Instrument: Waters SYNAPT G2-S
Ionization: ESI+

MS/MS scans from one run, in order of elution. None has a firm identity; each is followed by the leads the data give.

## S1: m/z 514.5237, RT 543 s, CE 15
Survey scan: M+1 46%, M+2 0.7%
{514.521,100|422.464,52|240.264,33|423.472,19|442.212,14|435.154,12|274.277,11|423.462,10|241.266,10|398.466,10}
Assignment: Losses from the precursor: C3H9NO2 to 423.462. No formula scored well. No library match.

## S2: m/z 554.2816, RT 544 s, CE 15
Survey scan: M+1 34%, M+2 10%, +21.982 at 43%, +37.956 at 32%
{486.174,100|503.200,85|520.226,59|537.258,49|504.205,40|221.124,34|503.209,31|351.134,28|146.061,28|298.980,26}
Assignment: Losses from the precursor: NH3 to 537.258. No formula scored well. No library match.

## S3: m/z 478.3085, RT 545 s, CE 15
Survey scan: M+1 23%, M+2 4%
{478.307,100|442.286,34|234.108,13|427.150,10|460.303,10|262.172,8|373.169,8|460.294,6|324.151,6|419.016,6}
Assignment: Losses from the precursor: H2O to 460.294, 2 H2O to 442.286. No formula scored well. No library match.

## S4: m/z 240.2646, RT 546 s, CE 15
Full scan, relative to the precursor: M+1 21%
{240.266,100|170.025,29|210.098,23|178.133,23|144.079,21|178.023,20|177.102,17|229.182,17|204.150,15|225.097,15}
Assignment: No formula scored well. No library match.

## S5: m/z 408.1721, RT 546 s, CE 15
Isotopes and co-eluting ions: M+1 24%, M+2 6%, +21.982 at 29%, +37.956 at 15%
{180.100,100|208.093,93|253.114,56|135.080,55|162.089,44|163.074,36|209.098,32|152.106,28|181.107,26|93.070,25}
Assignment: Low-mass fragments fit 93.070 C7H9+. No formula scored well. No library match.

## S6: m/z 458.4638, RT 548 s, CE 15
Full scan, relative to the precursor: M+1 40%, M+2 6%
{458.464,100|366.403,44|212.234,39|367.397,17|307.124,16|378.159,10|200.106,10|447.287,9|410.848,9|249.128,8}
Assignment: Losses from the precursor: C3H9NO2 to 367.397. No formula scored well. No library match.

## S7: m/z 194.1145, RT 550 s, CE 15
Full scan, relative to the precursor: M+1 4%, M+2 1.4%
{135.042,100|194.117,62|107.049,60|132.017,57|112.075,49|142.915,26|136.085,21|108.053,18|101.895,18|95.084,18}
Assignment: Losses from the precursor: C3H9N to 135.042. No formula scored well. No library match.

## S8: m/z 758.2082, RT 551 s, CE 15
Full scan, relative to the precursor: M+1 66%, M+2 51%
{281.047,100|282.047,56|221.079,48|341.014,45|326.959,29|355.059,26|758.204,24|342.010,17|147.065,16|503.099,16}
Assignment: Candidate ion formulas, none certain: C39H36NO15+ 0.11; C32H40NO20+ 0.11. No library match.

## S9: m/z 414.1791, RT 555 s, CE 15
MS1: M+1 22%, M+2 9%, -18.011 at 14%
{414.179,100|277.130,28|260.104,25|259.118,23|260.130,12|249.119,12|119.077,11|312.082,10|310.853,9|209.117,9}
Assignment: No formula scored well. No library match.

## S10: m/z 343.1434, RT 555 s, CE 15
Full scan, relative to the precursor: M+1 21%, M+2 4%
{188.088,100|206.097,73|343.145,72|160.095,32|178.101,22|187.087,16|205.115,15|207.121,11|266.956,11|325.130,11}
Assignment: Losses from the precursor: H2O to 325.130. Candidate ion formulas, none certain: C14H23N4O4S+ 0.16. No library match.

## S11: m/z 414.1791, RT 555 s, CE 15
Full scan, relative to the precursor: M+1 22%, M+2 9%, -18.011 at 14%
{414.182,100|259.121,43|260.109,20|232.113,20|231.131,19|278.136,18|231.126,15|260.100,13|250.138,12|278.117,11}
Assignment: Candidate ion formulas, none certain: C23H23F3N3O+ 0.71. If right, neutral C23H22F3N3O, [M+H]+. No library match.

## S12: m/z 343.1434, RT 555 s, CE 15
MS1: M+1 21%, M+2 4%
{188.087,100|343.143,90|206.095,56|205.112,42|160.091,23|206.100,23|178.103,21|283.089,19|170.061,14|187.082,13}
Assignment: Candidate ion formulas, none certain: C14H23N4O4S+ 0.24. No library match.

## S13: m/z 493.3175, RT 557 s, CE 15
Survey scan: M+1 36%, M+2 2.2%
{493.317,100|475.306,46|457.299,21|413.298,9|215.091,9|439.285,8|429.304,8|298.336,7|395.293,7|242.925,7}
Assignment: Losses from the precursor: H2O to 475.306, 2 H2O to 457.299, 3 H2O to 439.285, CH2O2 + H2O to 429.304. Candidate ion formulas, none certain: C29H41N4O3+ 0.20. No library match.

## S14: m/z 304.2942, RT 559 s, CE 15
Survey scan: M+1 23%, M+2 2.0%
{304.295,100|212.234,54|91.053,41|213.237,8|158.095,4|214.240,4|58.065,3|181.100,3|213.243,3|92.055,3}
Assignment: Low-mass fragments fit 58.065 C3H8N+. Candidate ion formulas, none certain: C16H38N3O2+ 0.26. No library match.

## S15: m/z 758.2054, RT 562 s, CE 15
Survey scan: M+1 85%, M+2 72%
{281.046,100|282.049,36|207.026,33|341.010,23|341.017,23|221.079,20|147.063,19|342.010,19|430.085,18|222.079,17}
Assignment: Candidate ion formulas, none certain: C39H36NO15+ 0.16. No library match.

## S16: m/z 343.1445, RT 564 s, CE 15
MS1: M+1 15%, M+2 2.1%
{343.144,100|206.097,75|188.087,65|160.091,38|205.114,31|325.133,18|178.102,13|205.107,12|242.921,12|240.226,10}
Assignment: Losses from the precursor: H2O to 325.133. Candidate ion formulas, none certain: C14H23N4O4S+ 0.17. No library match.

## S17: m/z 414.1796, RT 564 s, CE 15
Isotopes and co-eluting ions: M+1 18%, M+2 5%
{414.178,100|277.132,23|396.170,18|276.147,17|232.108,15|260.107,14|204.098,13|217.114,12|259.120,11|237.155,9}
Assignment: Losses from the precursor: H2O to 396.170. No formula scored well. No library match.

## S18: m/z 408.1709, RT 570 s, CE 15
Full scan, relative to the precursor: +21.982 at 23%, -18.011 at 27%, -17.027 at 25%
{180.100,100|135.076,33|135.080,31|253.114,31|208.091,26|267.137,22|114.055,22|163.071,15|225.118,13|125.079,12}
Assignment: Low-mass fragments fit 114.055 C5H8NO2+. No formula scored well. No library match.

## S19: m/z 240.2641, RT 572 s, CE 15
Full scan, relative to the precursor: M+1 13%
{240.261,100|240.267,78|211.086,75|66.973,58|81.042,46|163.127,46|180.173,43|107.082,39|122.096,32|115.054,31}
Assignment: No formula scored well. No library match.

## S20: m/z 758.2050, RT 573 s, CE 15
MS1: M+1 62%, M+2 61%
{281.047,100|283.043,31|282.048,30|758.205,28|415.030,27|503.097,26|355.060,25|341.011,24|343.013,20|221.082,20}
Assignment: Candidate ion formulas, none certain: C39H36NO15+ 0.13. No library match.

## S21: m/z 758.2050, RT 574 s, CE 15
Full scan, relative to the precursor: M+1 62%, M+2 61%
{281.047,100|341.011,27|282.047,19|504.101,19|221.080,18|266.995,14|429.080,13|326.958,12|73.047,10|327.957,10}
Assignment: Candidate ion formulas, none certain: C39H36NO15+ 0.12. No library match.

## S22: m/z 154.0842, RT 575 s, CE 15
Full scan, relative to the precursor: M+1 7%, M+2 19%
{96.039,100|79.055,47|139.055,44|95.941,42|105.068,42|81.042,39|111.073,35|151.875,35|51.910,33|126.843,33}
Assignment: Ion formula probably C8H12NO2+. A better scan would help confirm this. Much of the strong signal is not assigned to this ion.

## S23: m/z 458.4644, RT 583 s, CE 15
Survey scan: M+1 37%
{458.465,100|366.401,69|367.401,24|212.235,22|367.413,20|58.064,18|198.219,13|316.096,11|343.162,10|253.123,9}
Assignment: Losses from the precursor: C3H9NO2 to 367.401. Low-mass fragments fit 58.064 C3H8N+. No formula scored well. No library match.

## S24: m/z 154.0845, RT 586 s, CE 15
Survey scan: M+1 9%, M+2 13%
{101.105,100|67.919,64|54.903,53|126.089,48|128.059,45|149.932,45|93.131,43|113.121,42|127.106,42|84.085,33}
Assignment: Losses from the precursor: CO to 126.089. Ion formula probably C8H12NO2+. Possibly formed in the source. Much of the strong signal is not assigned to this ion.

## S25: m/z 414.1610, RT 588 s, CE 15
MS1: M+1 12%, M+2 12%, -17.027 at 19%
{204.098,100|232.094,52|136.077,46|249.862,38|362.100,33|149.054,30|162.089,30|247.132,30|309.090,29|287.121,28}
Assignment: No formula scored well. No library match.

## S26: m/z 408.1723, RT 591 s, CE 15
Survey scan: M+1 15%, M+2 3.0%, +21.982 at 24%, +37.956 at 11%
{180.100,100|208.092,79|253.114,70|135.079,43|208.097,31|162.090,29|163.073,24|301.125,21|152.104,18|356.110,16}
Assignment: No formula scored well. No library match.

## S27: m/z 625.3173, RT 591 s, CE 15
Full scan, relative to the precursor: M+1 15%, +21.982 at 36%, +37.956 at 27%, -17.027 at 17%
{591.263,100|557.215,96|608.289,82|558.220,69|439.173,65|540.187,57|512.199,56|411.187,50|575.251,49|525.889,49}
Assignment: Losses from the precursor: NH3 to 608.289. No formula scored well. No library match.

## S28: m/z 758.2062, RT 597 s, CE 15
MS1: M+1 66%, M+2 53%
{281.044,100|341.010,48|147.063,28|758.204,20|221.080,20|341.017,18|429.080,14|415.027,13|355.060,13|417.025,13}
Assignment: Candidate ion formulas, none certain: C39H36NO15+ 0.12. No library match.

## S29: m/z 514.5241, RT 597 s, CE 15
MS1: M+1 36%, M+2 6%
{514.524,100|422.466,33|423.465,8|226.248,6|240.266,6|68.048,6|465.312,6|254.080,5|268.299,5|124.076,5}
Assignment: Candidate ion formulas, none certain: C32H68NO3+ 0.10. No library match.

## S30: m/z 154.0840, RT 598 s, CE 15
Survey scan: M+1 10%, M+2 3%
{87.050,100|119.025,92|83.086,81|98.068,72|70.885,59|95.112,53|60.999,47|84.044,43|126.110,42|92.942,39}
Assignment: Low-mass fragments fit 83.086 C6H11+. No formula scored well. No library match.

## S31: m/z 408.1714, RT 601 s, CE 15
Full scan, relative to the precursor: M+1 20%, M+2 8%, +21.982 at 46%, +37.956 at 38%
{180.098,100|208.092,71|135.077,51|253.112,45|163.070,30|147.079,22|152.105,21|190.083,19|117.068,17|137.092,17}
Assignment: No formula scored well. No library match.

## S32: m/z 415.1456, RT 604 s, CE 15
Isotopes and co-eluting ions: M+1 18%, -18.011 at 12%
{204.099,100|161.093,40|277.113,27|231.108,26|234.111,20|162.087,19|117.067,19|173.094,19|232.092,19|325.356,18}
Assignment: Candidate ion formulas, none certain: C16H23N4O9+ 0.18. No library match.

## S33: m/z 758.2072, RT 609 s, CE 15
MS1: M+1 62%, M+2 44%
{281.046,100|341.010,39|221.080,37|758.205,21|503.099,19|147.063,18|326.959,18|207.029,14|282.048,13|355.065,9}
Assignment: Candidate ion formulas, none certain: C32H41NO18P+ 0.27; C39H36NO15+ 0.12; C32H40NO20+ 0.08. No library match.

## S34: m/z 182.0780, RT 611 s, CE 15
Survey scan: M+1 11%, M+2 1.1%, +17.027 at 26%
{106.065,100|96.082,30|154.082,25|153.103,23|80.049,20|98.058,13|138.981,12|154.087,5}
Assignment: Losses from the precursor: CO to 154.082. Low-mass fragments fit 96.082 C6H10N+. No formula scored well. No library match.
